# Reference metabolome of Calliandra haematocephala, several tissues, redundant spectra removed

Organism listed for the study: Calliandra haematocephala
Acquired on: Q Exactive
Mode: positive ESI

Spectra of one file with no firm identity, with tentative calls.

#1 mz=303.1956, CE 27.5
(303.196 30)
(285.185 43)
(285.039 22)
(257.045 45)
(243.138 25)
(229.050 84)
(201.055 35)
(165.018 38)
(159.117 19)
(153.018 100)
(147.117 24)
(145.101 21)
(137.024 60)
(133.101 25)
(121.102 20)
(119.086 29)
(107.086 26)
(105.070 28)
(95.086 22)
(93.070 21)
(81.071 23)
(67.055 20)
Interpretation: Neutral losses: H2O to 285.185. Peaks explained: 285.185 C19H25O2+, 137.024 C7H5O3+, 119.086 C9H11+. Best ion formula, uncertain: C19H27O3+.

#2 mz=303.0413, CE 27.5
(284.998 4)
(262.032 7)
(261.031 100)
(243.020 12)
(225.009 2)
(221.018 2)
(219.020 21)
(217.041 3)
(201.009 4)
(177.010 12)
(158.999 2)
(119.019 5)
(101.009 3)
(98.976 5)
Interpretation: Neutral losses: C2H2O to 261.031, C2H4O2 to 243.020. Formula candidates: C12H12N2NaO4S+, score 0.15. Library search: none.

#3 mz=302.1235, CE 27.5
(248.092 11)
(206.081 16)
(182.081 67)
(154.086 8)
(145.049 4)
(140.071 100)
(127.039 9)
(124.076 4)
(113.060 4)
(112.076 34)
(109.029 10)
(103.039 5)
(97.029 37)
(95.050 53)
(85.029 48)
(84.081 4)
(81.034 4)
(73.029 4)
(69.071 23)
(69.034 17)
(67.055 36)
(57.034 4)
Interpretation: Neutral losses: 3 H2O to 248.092, C6H10O5 to 140.071. Main product ions: 182.081 C9H12NO3+, 140.071 C7H10NO2+, 95.050 C6H7O+, 85.029 C4H5O2+. C13H20NO7+; most likely C13H19NO7 as [M+H]+. No structure assigned.
Structure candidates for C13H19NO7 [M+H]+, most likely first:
- CCC1=C(C)C(=O)N(C2OC(CO)C(O)C(O)C2O)C1=O, p=0.39
- other, p=0.61

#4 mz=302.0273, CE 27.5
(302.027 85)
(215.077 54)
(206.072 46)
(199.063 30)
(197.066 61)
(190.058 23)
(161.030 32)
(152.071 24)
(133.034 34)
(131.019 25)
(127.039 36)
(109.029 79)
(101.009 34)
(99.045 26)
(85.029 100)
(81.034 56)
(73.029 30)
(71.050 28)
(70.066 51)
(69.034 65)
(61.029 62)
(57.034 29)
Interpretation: Fragments: 109.029 C6H5O2+, 85.029 C4H5O2+, 69.034 C4H5O+. Best ion formula, uncertain: C9H13KNO8+.

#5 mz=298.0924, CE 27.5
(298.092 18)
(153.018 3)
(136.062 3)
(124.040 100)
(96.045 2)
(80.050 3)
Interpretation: C13H16NO7+; most likely C13H15NO7 as [M+H]+. No structure assigned.
Structure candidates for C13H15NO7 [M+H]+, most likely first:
- O=C(OC1CC(O)(C(=O)O)CC(O)C1O)c1cccnc1 (in silico), p=0.14
- other, p=0.86

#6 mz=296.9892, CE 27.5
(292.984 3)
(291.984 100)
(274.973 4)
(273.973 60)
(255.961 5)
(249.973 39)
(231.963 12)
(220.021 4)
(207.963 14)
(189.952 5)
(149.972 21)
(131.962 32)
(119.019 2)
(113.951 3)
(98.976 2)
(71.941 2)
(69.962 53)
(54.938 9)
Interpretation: Reads as inorganic or metal-containing ion.

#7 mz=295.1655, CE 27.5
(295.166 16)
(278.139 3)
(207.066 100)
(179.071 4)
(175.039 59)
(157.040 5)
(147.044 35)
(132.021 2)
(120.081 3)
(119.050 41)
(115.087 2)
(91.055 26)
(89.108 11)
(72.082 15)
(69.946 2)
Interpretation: [M+H]+ of C15H22N2O4; best candidate, uncertain: Sinapoylputrescine, COc1cc(C=CC(=O)NCCCCN)cc(OC)c1O.
Structure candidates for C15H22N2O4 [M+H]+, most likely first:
- Sinapoylputrescine, COc1cc(C=CC(=O)NCCCCN)cc(OC)c1O, p=0.69
- other, p=0.31

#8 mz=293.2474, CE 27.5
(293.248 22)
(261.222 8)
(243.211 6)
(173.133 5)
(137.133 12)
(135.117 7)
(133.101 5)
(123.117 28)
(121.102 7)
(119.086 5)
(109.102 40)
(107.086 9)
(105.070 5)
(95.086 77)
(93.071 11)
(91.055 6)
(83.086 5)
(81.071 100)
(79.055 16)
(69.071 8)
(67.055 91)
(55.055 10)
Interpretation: Fragments: 109.102 C8H13+, 95.086 C7H11+, 81.071 C6H9+, 67.055 C5H7+. Tentatively the lipid FA 18:3 methyl ester (C19H32O2, [M+H]+).

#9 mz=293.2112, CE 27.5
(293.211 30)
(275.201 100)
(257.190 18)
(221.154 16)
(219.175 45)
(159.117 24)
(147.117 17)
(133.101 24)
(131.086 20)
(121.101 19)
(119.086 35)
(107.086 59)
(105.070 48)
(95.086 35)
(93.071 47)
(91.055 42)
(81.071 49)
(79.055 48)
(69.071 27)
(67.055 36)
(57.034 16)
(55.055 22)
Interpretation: Neutral losses: H2O to 275.201, 2 H2O to 257.190. Assigned ions: 275.201 C18H27O2+, 107.086 C8H11+. C18H29O3+; most likely C18H28O3 as [M+H]+. No structure assigned.

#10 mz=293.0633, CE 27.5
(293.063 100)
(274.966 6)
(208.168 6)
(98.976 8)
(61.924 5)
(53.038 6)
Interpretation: Reads as inorganic or metal-containing ion.

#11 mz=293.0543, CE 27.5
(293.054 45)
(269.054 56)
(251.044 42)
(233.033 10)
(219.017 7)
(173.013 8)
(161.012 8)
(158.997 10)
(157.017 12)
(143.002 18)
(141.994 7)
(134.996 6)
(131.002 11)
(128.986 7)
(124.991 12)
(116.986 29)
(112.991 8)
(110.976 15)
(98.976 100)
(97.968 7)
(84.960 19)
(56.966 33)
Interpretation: Probably not a sample metabolite as such: calcium adduct ion, CaC9H17O8+.

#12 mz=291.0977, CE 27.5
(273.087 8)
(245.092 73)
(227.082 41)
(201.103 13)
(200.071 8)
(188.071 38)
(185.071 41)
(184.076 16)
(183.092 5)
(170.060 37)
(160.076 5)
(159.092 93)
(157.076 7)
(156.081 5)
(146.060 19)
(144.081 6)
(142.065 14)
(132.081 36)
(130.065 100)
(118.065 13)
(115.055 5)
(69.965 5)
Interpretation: Neutral losses: CH2O2 to 245.092, CH2O2 + H2O to 227.082. Main product ions: 159.092 C10H11N2+, 130.065 C9H8N+. [M+H]+ of C14H14N2O5; best candidate, uncertain: Malonyltryptophan, O=C(O)CC(=O)NC(Cc1c[nH]c2ccccc12)C(=O)O. Likely class: Carboxylic acids and derivatives.
Structure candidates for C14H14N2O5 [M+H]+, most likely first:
- Malonyltryptophan, O=C(O)CC(=O)NC(Cc1c[nH]c2ccccc12)C(=O)O, p=0.68
- other, p=0.32

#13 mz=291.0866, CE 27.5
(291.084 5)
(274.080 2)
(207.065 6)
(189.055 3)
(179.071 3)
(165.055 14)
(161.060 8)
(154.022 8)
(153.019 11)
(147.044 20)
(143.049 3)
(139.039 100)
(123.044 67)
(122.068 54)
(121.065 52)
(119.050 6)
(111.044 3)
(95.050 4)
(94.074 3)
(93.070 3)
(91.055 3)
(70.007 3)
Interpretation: Assigned ions: 139.039 C7H7O3+, 123.044 C7H7O2+, 121.065 C8H9O+. Likely epicatechin, Oc1cc(O)c2c(c1)OC(c1ccc(O)c(O)c1)C(O)C2 (C15H14O6, [M+H]+). Likely class: Flavonoids.
Structure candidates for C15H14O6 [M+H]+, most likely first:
- epicatechin, Oc1cc(O)c2c(c1)OC(c1ccc(O)c(O)c1)C(O)C2, p=0.79
- other, p=0.21

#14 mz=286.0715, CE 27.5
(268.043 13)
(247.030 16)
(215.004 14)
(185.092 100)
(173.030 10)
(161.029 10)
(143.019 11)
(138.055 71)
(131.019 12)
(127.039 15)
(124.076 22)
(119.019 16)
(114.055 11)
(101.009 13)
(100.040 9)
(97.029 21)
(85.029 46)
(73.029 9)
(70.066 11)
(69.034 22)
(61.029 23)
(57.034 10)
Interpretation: Low-mass fragments fit 138.055 C7H8NO2+, 127.039 C6H7O3+, 114.055 C5H8NO2+, 100.040 C4H6NO2+, 97.029 C5H5O2+. Formula: undetermined. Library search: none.

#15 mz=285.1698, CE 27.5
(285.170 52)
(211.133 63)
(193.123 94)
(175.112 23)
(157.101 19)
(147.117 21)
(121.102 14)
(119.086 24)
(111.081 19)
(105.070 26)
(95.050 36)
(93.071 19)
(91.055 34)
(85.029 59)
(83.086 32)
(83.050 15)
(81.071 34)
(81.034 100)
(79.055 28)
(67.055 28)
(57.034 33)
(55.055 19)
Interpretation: Assigned ions: 211.133 C12H19O3+, 193.123 C12H17O2+, 95.050 C6H7O+, 85.029 C4H5O2+, 81.071 C6H9+, 81.034 C5H5O+. C15H25O5+; most likely C15H24O5 as [M+H]+. No structure assigned. Likely class: Fatty Acyls.
Structure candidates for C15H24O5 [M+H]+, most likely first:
- O=C(CCCCCCCc1ccco1)OCC(O)CO (in silico), p=0.11
- CCC=CCC1C(=O)CCC1CC(=O)OCC(O)CO, p=0.10
- other, p=0.79

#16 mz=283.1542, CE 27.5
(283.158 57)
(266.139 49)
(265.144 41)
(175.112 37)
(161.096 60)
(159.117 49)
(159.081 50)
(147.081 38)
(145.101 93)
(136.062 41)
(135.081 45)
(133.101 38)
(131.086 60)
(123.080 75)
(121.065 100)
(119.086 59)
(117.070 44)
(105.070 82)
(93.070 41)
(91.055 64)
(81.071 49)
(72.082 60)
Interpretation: Neutral losses: H2O to 265.144. Low-mass fragments fit 159.117 C12H15+, 145.101 C11H13+, 135.081 C9H11O+, 131.086 C10H11+, 121.065 C8H9O+, 119.086 C9H11+, 105.070 C8H9+, 91.055 C7H7+. Commonly read as 91.055 (benzyl or tropylium), though other structures fit. Formula: undetermined. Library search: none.

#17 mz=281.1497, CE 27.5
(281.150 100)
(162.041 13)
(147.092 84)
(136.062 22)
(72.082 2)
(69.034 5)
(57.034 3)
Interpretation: Low-mass fragments fit 147.092 C9H11N2+, 136.062 C5H6N5+. Commonly read as 136.062 (protonated adenine), though other structures fit. Formula candidates: C14H21N2O4+, score 0.21. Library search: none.

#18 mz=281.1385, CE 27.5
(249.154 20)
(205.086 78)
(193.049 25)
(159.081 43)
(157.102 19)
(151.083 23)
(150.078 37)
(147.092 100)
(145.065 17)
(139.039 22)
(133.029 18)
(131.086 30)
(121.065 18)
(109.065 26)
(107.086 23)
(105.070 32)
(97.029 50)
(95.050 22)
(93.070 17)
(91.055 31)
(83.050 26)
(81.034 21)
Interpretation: Low-mass fragments fit 147.092 C9H11N2+, 131.086 C10H11+, 109.065 C7H9O+, 107.086 C8H11+, 105.070 C8H9+, 97.029 C5H5O2+, 91.055 C7H7+, 83.050 C5H7O+. Commonly read as 91.055 (benzyl or tropylium), though other structures fit. Formula: undetermined. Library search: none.

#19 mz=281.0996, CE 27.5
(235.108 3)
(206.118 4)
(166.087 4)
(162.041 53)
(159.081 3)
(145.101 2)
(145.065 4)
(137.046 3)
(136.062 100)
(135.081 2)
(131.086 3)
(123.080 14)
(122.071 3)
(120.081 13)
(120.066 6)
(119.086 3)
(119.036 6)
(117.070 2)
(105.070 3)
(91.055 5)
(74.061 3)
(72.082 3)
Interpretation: Main product ions: 162.041 C6H4N5O+, 136.062 C5H6N5+, 120.066 C4H10NO3+, 119.036 C5H3N4+. [M+H]+ of C10H12N6O4; best candidate, uncertain: 3-hydroxy-2-(7H-purin-6-ylcarbamoylamino)butanoic acid, CC(O)C(NC(=O)Nc1ncnc2nc[nH]c12)C(=O)O.
Structure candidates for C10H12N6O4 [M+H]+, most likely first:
- 3-hydroxy-2-(7H-purin-6-ylcarbamoylamino)butanoic acid, CC(O)C(NC(=O)Nc1ncnc2nc[nH]c12)C(=O)O, p=0.61
- other, p=0.39

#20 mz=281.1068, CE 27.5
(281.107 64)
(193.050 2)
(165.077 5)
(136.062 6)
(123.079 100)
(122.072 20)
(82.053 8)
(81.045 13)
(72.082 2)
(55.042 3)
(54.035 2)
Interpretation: Assigned ions: 165.077 C7H9N4O+, 122.072 C6H8N3+, 81.045 C4H5N2+. [M+H]+ of C12H16N4O2S; best candidate, uncertain: Cc1ncc(Cn2c(C)c(CCO)sc2=O)c(N)n1.
Structure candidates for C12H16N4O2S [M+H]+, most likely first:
- Cc1ncc(Cn2c(C)c(CCO)sc2=O)c(N)n1, p=0.66
- other, p=0.34

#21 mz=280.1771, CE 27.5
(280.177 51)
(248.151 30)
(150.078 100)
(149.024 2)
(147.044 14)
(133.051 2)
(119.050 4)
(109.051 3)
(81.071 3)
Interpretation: Neutral losses: CH4O to 248.151. Fragment formulas: 248.151 C12H18N5O+, 150.078 C6H8N5+, 147.044 C9H7O2+, 119.050 C8H7O+. Best ion formula, uncertain: C13H22N5O2+.

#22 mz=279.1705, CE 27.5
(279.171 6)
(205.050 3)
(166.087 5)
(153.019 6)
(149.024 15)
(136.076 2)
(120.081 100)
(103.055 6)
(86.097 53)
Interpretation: Tentatively H-Ile-Phe, CCC(C)C(N)C(=O)NC(Cc1ccccc1)C(=O)O or a related isomer (C15H22N2O3, [M+H]+). Likely class: Carboxylic acids and derivatives.
Structure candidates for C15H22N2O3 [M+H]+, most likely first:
- H-Leu-Phe-OH, CC(C)CC(N)C(=O)NC(Cc1ccccc1)C(=O)O, p=0.12
- H-Phe-Leu-OH, CC(C)CC(NC(=O)C(N)Cc1ccccc1)C(=O)O, p=0.06
- H-Ile-Phe, CCC(C)C(N)C(=O)NC(Cc1ccccc1)C(=O)O, p=0.05
- Phenylalanylisoleucine, CCC(C)C(NC(=O)C(N)Cc1ccccc1)C(=O)O, p=0.03
- other, p=0.74
